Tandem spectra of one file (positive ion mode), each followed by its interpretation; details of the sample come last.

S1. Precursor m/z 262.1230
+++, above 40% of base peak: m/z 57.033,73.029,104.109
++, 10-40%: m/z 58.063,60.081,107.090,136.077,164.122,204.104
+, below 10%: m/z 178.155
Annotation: Low-mass fragments fit 73.029 C3H5O2+, 60.081 C3H10N+, 57.033 C3H5O+. Retention 5.1 min.

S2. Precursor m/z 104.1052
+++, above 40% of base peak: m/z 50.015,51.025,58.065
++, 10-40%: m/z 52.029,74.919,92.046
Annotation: Ion formula probably C5H14NO+. Retention 5.1 min.

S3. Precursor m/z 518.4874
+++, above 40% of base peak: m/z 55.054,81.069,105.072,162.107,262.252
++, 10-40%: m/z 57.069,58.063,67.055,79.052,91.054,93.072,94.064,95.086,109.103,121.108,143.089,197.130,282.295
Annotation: Ion formula probably C34H64NO2+. A better scan would help confirm this. Retention 5.2 min.
Assigned peaks: 55.054 C4H7+ | 57.069 C4H9+ | 67.055 C5H7+ | 81.069 C6H9+ | 91.054 C7H7+ | 94.064 C6H8N+ | 95.086 C7H11+ | 197.130 C15H17+ | 262.252 C18H32N+

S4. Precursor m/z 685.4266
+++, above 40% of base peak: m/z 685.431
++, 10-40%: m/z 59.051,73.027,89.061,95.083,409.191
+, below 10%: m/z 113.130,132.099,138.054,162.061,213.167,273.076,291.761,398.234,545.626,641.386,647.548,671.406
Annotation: Ion formula probably C42H63NaO4P+. Another ion of the same compound would help confirm this. Retention 5.3 min.

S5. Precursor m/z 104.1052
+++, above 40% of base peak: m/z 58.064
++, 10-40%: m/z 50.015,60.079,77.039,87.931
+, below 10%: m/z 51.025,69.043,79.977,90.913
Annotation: Losses from the precursor: C2H6O to 58.064. Low-mass fragments fit 60.079 C3H10N+, 58.064 C3H8N+. Retention 5.5 min.

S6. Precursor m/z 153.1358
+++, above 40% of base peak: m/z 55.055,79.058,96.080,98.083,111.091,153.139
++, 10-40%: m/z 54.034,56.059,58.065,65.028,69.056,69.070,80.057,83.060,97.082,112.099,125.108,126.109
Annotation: Low-mass fragments fit 58.065 C3H8N+. Retention 5.5 min.

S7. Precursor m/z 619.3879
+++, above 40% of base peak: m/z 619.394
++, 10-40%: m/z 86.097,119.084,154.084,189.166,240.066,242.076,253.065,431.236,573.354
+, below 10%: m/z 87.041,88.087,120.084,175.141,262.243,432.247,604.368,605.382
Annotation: Low-mass fragments fit 88.087 C3H10N3+, 86.097 C5H12N+. Possible markers: 86.097 (leucine or isoleucine immonium). Retention 5.5 min.

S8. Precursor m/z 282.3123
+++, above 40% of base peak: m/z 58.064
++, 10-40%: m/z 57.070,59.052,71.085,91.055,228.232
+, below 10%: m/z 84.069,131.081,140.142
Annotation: Ion formula probably C19H40N+. A better scan would help confirm this. Retention 5.6 min.
Assigned peaks: 57.070 C4H9+ | 58.064 C3H8N+ | 71.085 C5H11+

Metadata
Study organism: Marine sponges, algae and tunicates
Study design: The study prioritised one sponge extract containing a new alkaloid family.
Extract: n-BuOH partition of EtOH extract
Method: UPLC-QTOF MS/MS, Agilent 6545
Material: marine sponge n-BuOH extract
Dataset: Marine Specimens Lab
